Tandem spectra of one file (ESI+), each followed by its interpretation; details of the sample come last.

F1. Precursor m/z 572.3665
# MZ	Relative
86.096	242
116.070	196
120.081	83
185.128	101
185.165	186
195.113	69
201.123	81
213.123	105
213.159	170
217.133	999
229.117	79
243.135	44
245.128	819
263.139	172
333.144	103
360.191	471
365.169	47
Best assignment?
Tentative composition C27H50N5O8+. The call may need more than this one scan. Estimated probability 0.61. Retention 5.0 min.
Peak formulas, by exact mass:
- 263.139 C14H19N2O3+
- 245.128 C14H17N2O2+
- 217.133 C13H17N2O+
- 213.159 C11H21N2O2+
- 213.123 C10H17N2O3+
- 201.123 C9H17N2O3+
- 195.113 C10H15N2O2+
- 185.165 C10H21N2O+
- 185.128 C9H17N2O2+
- 120.081 C8H10N+
- 116.070 C5H10NO2+
- 86.096 C5H12N+

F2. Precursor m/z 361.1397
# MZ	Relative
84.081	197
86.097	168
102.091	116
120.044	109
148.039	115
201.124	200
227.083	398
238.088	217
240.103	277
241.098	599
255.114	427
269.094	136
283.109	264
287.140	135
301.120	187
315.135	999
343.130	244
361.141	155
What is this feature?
Ion C18H21N2O6+, likely [M+H]+ of C18H20N2O6; structure open. Estimated probability 0.84. Retention 5.0 min.
Peak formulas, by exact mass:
- 361.141 C18H21N2O6+ precursor
- 343.130 C18H19N2O5+ (loss of H2O)
- 315.135 C17H19N2O4+ (loss of CH2O2)
- 301.120 C16H17N2O4+ (loss of C2H4O2)
- 287.140 C16H19N2O3+ (loss of C2H2O3)
- 255.114 C15H15N2O2+
- 241.098 C14H13N2O2+
- 240.103 C15H14NO2+
- 148.039 C8H6NO2+
- 120.044 C7H6NO+
- 102.091 C5H12NO+
- 86.097 C5H12N+
- 84.081 C5H10N+

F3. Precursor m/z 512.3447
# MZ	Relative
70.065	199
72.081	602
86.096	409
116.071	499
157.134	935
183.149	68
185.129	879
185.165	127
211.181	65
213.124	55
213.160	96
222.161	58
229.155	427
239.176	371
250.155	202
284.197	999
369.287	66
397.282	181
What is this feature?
Ion C25H46N5O6+, likely [M+H]+ of C25H45N5O6; structure open. Estimated probability 0.70. Retention 4.9 min.
Peak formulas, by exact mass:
- 397.282 C20H37N4O4+
- 369.287 C19H37N4O3+
- 284.197 C14H26N3O3+
- 250.155 C13H20N3O2+
- 239.176 C13H23N2O2+
- 229.155 C11H21N2O3+
- 213.160 C11H21N2O2+
- 213.124 C10H17N2O3+
- 211.181 C12H23N2O+
- 185.165 C10H21N2O+
- 185.129 C9H17N2O2+
- 183.149 C10H19N2O+
- 157.134 C8H17N2O+
- 116.071 C5H10NO2+
- 86.096 C5H12N+
- 72.081 C4H10N+
- 70.065 C4H8N+

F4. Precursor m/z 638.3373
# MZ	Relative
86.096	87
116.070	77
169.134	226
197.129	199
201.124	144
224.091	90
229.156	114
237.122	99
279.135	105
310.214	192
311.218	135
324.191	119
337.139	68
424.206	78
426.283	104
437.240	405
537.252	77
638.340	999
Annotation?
Tentative composition C28H49N5NaO10+. Another ion of the same compound would help confirm this. Estimated probability 0.72. Retention 5.1 min.
Peak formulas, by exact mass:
- 638.340 C28H49N5NaO10+ precursor
- 537.252 C23H38N4NaO9+
- 324.191 C16H26N3O4+
- 311.218 C13H31N2O6+
- 310.214 C19H29NNaO+
- 237.122 C10H15N5O2+•
- 224.091 C10H11N5Na+
- 201.124 C9H17N2O3+
- 169.134 C9H17N2O+
- 116.070 C5H10NO2+
- 86.096 C5H12N+

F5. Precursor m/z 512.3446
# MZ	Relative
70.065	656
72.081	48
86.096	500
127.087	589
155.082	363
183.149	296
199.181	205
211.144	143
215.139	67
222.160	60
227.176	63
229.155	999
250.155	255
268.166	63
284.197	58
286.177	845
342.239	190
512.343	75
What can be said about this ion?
Ion C25H46N5O6+, likely [M+H]+ of C25H45N5O6; structure open. Estimated probability 0.89. Retention 4.8 min.
Peak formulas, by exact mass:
- 512.343 C25H46N5O6+ precursor
- 342.239 C17H32N3O4+
- 286.177 C13H24N3O4+
- 284.197 C14H26N3O3+
- 268.166 C13H22N3O3+
- 250.155 C13H20N3O2+
- 229.155 C11H21N2O3+
- 227.176 C12H23N2O2+
- 222.160 C12H20N3O+
- 215.139 C10H19N2O3+
- 211.144 C11H19N2O2+
- 199.181 C11H23N2O+
- 183.149 C10H19N2O+
- 155.082 C7H11N2O2+
- 127.087 C6H11N2O+
- 86.096 C5H12N+
- 72.081 C4H10N+
- 70.065 C4H8N+

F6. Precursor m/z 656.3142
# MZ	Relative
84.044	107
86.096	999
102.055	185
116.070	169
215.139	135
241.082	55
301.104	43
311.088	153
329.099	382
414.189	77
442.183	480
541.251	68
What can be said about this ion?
Ion C29H46N5O12+, likely [M+H]+ of C29H45N5O12; structure open. Estimated probability 0.77. Retention 4.8 min.
Peak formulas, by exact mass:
- 541.251 C24H37N4O10+
- 442.183 C19H28N3O9+
- 329.099 C13H17N2O8+
- 311.088 C13H15N2O7+
- 301.104 C12H17N2O7+
- 241.082 C10H13N2O5+
- 215.139 C10H19N2O3+
- 116.070 C5H10NO2+
- 102.055 C4H8NO2+
- 86.096 C5H12N+
- 84.044 C4H6NO+

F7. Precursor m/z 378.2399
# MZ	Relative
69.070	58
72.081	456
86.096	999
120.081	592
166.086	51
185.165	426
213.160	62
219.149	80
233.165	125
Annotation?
[M+H]+ of C20H31N3O4; a weak lead is Val-Ile-Phe, CCC(C)C(NC(=O)C(N)C(C)C)C(=O)NC(Cc1ccccc1)C(=O)O or something close to it. Likely class: Polypeptides. Estimated probability 0.52. Retention 4.5 min.
Ranked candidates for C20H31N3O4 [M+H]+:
- Val-Leu-Phe, CC(C)CC(NC(=O)C(N)C(C)C)C(=O)NC(Cc1ccccc1)C(=O)O: 0.19
- Val-Ile-Phe, CCC(C)C(NC(=O)C(N)C(C)C)C(=O)NC(Cc1ccccc1)C(=O)O: 0.08
- other: 0.73
Peak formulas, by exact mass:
- 233.165 C14H21N2O+
- 219.149 C13H19N2O+
- 213.160 C11H21N2O2+
- 185.165 C10H21N2O+
- 166.086 C9H12NO2+
- 120.081 C8H10N+
- 86.096 C5H12N+
- 72.081 C4H10N+
- 69.070 C5H9+

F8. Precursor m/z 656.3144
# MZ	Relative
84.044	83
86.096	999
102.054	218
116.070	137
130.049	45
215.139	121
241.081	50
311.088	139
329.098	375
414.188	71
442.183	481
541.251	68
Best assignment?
Ion C29H46N5O12+, likely [M+H]+ of C29H45N5O12; structure open. Estimated probability 0.77. Retention 4.9 min.
Peak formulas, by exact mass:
- 541.251 C24H37N4O10+
- 442.183 C19H28N3O9+
- 414.188 C18H28N3O8+
- 329.098 C13H17N2O8+
- 311.088 C13H15N2O7+
- 241.081 C10H13N2O5+
- 215.139 C10H19N2O3+
- 130.049 C5H8NO3+
- 116.070 C5H10NO2+
- 102.054 C4H8NO2+
- 86.096 C5H12N+
- 84.044 C4H6NO+

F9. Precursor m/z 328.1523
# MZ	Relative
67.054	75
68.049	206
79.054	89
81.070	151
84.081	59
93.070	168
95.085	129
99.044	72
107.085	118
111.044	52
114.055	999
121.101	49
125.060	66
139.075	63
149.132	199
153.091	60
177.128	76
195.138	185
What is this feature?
Tentative composition C12H27NO7P+. Estimated probability 0.77. Retention 5.1 min.
Peak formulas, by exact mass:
- 177.128 C12H17O+
- 153.091 C9H13O2+
- 149.132 C11H17+
- 139.075 C8H11O2+
- 125.060 C7H9O2+
- 121.101 C9H13+
- 111.044 C6H7O2+
- 107.085 C8H11+
- 99.044 C5H7O2+
- 95.085 C7H11+
- 93.070 C7H9+
- 81.070 C6H9+
- 79.054 C6H7+
- 67.054 C5H7+

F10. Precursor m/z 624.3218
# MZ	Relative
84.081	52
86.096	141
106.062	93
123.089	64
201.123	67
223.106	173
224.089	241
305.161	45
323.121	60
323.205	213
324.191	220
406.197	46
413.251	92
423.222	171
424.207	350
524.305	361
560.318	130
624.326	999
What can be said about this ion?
By mass alone: 86.096 C5H12N+, 84.081 C5H10N+. Often a marker: 86.096 (leucine or isoleucine immonium); isomers are possible. Retention 4.6 min.

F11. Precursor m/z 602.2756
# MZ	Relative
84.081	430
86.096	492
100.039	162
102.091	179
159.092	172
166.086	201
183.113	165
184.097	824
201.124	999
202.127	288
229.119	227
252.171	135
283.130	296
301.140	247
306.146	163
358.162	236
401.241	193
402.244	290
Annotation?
By mass alone: 159.092 C10H11N2+, 100.039 C4H6NO2+, 86.096 C5H12N+, 84.081 C5H10N+. Often a marker: 159.092 (tryptophan immonium), 86.096 (leucine or isoleucine immonium), 84.081 (lysine or pipecolate immonium); isomers are possible. Retention 4.6 min.

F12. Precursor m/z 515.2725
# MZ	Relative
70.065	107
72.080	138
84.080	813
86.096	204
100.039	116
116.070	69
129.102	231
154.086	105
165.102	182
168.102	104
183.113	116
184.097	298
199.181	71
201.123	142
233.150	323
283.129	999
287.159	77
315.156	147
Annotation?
Ion C23H39N4O9+, likely [M+H]+ of C23H38N4O9; structure open. Estimated probability 0.78. Retention 5.1 min.
Peak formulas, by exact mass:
- 315.156 C14H23N2O6+
- 283.129 C13H19N2O5+
- 233.150 C10H21N2O4+
- 201.123 C9H17N2O3+
- 199.181 C11H23N2O+
- 184.097 C9H14NO3+
- 183.113 C9H15N2O2+
- 168.102 C9H14NO2+
- 165.102 C9H13N2O+
- 154.086 C8H12NO2+
- 129.102 C6H13N2O+
- 116.070 C5H10NO2+
- 100.039 C4H6NO2+
- 86.096 C5H12N+
- 84.080 C5H10N+
- 72.080 C4H10N+
- 70.065 C4H8N+

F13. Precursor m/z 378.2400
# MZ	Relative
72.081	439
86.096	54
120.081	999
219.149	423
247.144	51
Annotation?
[M+H]+ of C20H31N3O4; a weak lead is Phe-Leu-Val, CC(C)CC(NC(=O)C(N)Cc1ccccc1)C(=O)NC(C(=O)O)C(C)C or something close to it. Likely class: Polypeptides. Estimated probability 0.53. Retention 4.8 min.
Peak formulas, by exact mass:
- 247.144 C14H19N2O2+
- 219.149 C13H19N2O+
- 120.081 C8H10N+
- 86.096 C5H12N+
- 72.081 C4H10N+

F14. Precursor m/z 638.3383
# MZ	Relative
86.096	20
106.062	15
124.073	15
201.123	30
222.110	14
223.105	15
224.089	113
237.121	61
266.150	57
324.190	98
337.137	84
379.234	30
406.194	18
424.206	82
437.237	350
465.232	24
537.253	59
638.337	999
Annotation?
Tentative composition C28H49N5NaO10+. Estimated probability 0.58. Retention 4.8 min.
Peak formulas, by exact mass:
- 638.337 C28H49N5NaO10+ precursor
- 537.253 C23H38N4NaO9+
- 465.232 C20H34N4NaO7+
- 337.137 C14H22N2NaO6+
- 324.190 C14H27N3NaO4+
- 266.150 C13H20N3O3+
- 237.121 C10H18N2NaO3+
- 224.089 C9H15NNaO4+
- 223.105 C9H16N2NaO3+
- 222.110 C10H17NNaO3+
- 201.123 C9H17N2O3+
- 124.073 C5H11NNaO+
- 106.062 C5H9NNa+
- 86.096 C5H12N+

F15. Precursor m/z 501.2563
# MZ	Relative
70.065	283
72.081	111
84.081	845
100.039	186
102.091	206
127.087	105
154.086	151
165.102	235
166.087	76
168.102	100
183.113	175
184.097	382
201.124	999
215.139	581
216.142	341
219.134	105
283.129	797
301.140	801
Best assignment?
Ion C22H37N4O9+, likely [M+H]+ of C22H36N4O9; structure open. Estimated probability 0.88. Retention 4.6 min.
Ranked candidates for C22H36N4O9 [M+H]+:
- O=C1CCC(=O)OC(=O)CCC(=O)N(O)CCCCCNC(=O)CCC(=O)N(O)CCCCCN1 (in silico): 0.16
- other: 0.84
Peak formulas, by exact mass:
- 301.140 C13H21N2O6+
- 283.129 C13H19N2O5+
- 219.134 C9H19N2O4+
- 215.139 C10H19N2O3+
- 201.124 C9H17N2O3+
- 184.097 C9H14NO3+
- 183.113 C9H15N2O2+
- 168.102 C9H14NO2+
- 166.087 C9H12NO2+
- 165.102 C9H13N2O+
- 154.086 C8H12NO2+
- 127.087 C6H11N2O+
- 102.091 C5H12NO+
- 100.039 C4H6NO2+
- 84.081 C5H10N+
- 72.081 C4H10N+
- 70.065 C4H8N+

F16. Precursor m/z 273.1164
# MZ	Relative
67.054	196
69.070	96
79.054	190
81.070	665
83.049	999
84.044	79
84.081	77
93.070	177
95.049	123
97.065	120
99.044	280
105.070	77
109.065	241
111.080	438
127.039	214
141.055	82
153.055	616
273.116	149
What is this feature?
Tentative composition C13H21O4S+. This scan alone may not settle the call. Estimated probability 0.78. Retention 4.8 min.
Peak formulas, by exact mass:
- 273.116 C13H21O4S+ precursor
- 153.055 C8H9O3+
- 141.055 C7H9O3+
- 127.039 C6H7O3+
- 111.080 C7H11O+
- 109.065 C7H9O+
- 105.070 C8H9+
- 99.044 C5H7O2+
- 97.065 C6H9O+
- 95.049 C6H7O+
- 93.070 C7H9+
- 83.049 C5H7O+
- 81.070 C6H9+
- 79.054 C6H7+
- 69.070 C5H9+
- 67.054 C5H7+

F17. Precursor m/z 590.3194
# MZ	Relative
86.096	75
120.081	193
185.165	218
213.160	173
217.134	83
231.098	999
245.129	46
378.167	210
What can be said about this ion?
[M+H]+ of C29H43N5O8; a weak lead is CC(C)CC(N)C(=O)NC(C(=O)NC(Cc1ccccc1)C(=O)N1CCCC1C(=O)NC(CC(=O)O)C(=O)O)C(C)C or something close to it. Estimated probability 0.53. Retention 4.5 min.
Ranked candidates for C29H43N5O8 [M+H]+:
- CC(C)CC(N)C(=O)NC(C(=O)NC(Cc1ccccc1)C(=O)N1CCCC1C(=O)NC(CC(=O)O)C(=O)O)C(C)C: 0.12
- CCC(C)C(NC(=O)C(N)C(C)C)C(=O)NC(Cc1ccccc1)C(=O)N1CCCC1C(=O)NC(CC(=O)O)C(=O)O (in silico): 0.08
- CC(C)CC(NC(=O)C(N)C(C)C)C(=O)NC(Cc1ccccc1)C(=O)N1CCCC1C(=O)NC(CC(=O)O)C(=O)O (in silico): 0.03
- other: 0.77
Peak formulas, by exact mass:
- 245.129 C14H17N2O2+
- 231.098 C9H15N2O5+
- 217.134 C13H17N2O+
- 213.160 C11H21N2O2+
- 185.165 C10H21N2O+
- 120.081 C8H10N+
- 86.096 C5H12N+

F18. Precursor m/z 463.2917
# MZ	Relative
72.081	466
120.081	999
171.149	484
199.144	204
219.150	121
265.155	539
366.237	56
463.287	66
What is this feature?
Ion C24H39N4O5+, likely [M+H]+ of C24H38N4O5; structure open. Estimated probability 0.89. Retention 4.5 min.
Ranked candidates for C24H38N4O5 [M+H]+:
- CC(C)C(N)C(=O)NC(C(=O)NC(C(=O)NC(Cc1ccccc1)C(=O)O)C(C)C)C(C)C (in silico): 0.13
- other: 0.87
Peak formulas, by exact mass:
- 463.287 C24H39N4O5+ precursor
- 265.155 C14H21N2O3+
- 219.150 C13H19N2O+
- 199.144 C10H19N2O2+
- 171.149 C9H19N2O+
- 120.081 C8H10N+
- 72.081 C4H10N+

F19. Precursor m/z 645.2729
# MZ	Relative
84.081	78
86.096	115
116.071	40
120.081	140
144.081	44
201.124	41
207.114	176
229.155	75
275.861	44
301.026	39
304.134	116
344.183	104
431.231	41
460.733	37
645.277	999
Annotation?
By mass alone: 144.081 C10H10N+, 120.081 C8H10N+, 116.071 C5H10NO2+, 86.096 C5H12N+, 84.081 C5H10N+. Often a marker: 120.081 (phenylalanine immonium), 86.096 (leucine or isoleucine immonium), 84.081 (lysine or pipecolate immonium); isomers are possible. Retention 5.0 min.

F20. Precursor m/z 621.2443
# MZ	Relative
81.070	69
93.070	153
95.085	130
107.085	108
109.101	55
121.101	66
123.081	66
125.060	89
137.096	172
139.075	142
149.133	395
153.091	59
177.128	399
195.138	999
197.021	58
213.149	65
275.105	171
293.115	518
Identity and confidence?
By mass alone: 149.133 C11H17+, 137.096 C9H13O+, 125.060 C7H9O2+, 123.081 C8H11O+, 121.101 C9H13+, 109.101 C8H13+, 107.085 C8H11+, 95.085 C7H11+, 93.070 C7H9+, 81.070 C6H9+. Retention 4.9 min.

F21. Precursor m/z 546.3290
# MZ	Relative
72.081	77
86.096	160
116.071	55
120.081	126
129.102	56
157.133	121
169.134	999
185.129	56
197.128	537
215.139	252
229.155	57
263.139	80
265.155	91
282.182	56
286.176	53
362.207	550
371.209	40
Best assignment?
Tentative composition C28H44N5O6+. Estimated probability 0.86. Retention 5.1 min.
Ranked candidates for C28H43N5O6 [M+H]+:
- CC(C)CC1NC(=O)CN(C)C(=O)C(CCCN)NC(=O)C(C(C)C)OC(=O)C(Cc2ccccc2)NC1=O (in silico): 0.07
- CCC1CN(C(=O)CCOC)CC(=O)NC(C)C(=O)NC(CC(C)C)C(=O)NC(Cc2ccccc2)C(=O)N1: 0.06
- CCC(C)C(NC(=O)C(Cc1ccccc1)NC(=O)C(C)N)C(=O)N1CCCC1C(=O)NC(C(=O)O)C(C)C: 0.03
- other: 0.84
Peak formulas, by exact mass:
- 371.209 C20H27N4O3+
- 362.207 C19H28N3O4+
- 286.176 C13H24N3O4+
- 282.182 C14H24N3O3+
- 265.155 C14H21N2O3+
- 263.139 C14H19N2O3+
- 229.155 C11H21N2O3+
- 215.139 C10H19N2O3+
- 197.128 C10H17N2O2+
- 185.129 C9H17N2O2+
- 169.134 C9H17N2O+
- 157.133 C8H17N2O+
- 129.102 C6H13N2O+
- 120.081 C8H10N+
- 116.071 C5H10NO2+
- 86.096 C5H12N+
- 72.081 C4H10N+

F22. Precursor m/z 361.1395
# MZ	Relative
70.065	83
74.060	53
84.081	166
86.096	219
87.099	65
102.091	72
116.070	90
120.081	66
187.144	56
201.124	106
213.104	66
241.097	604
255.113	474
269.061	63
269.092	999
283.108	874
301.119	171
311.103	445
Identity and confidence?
Ion C18H21N2O6+, likely [M+H]+ of C18H20N2O6; structure open. Estimated probability 0.77. Retention 5.2 min.
Peak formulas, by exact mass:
- 311.103 C17H15N2O4+ (loss of CH6O2)
- 301.119 C16H17N2O4+ (loss of C2H4O2)
- 283.108 C16H15N2O3+ (loss of C2H6O3)
- 269.092 C15H13N2O3+ (loss of C3H8O3)
- 255.113 C15H15N2O2+
- 241.097 C14H13N2O2+
- 120.081 C8H10N+
- 116.070 C5H10NO2+
- 102.091 C5H12NO+
- 86.096 C5H12N+
- 84.081 C5H10N+
- 74.060 C3H8NO+
- 70.065 C4H8N+

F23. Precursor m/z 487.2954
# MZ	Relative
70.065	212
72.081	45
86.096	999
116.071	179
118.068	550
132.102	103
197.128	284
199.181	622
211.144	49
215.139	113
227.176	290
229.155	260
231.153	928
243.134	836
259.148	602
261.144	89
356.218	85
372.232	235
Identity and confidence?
By mass alone: 132.102 C6H14NO2+, 116.071 C5H10NO2+, 86.096 C5H12N+, 70.065 C4H8N+. Often a marker: 86.096 (leucine or isoleucine immonium), 70.065 (proline immonium); isomers are possible. Retention 4.8 min.

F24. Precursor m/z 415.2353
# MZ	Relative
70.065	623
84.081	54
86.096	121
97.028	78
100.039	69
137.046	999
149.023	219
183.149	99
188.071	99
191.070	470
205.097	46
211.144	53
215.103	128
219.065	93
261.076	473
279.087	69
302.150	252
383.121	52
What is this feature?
[M+H]+ of C22H30N4O4; a weak lead is CCC(C)C(N)C(=O)N1CCCC1C(=O)NC(Cc1c[nH]c2ccccc12)C(=O)O or something close to it. Estimated probability 0.52. Retention 4.7 min.
Ranked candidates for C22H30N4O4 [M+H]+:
- CCC(C)C(N)C(=O)N1CCCC1C(=O)NC(Cc1c[nH]c2ccccc12)C(=O)O: 0.29
- other: 0.71
Peak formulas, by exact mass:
- 302.150 C16H20N3O3+
- 219.065 C12H11O4+
- 215.103 C9H15N2O4+
- 211.144 C11H19N2O2+
- 205.097 C11H13N2O2+
- 191.070 C11H11O3+
- 188.071 C11H10NO2+
- 183.149 C10H19N2O+
- 149.023 C8H5O3+
- 137.046 C5H5N4O+
- 100.039 C4H6NO2+
- 97.028 C5H5O2+
- 86.096 C5H12N+
- 84.081 C5H10N+
- 70.065 C4H8N+

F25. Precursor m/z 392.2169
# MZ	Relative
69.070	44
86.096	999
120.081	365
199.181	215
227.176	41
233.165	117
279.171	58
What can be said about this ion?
Ion C18H31N3NaO5+, likely [M+Na]+ of C18H31N3O5; structure open. This scan alone may not settle the call. Estimated probability 0.90. Retention 5.0 min.
Peak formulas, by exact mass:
- 279.171 C15H23N2O3+
- 233.165 C14H21N2O+
- 227.176 C12H23N2O2+
- 199.181 C11H23N2O+
- 120.081 C8H10N+
- 86.096 C5H12N+
- 69.070 C5H9+

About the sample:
Species: Streptomyces coelicolor
Instrument: Orbitrap ID-X
Extract: butanol
Method: Orbitrap ID-X LC-MS/MS
Project: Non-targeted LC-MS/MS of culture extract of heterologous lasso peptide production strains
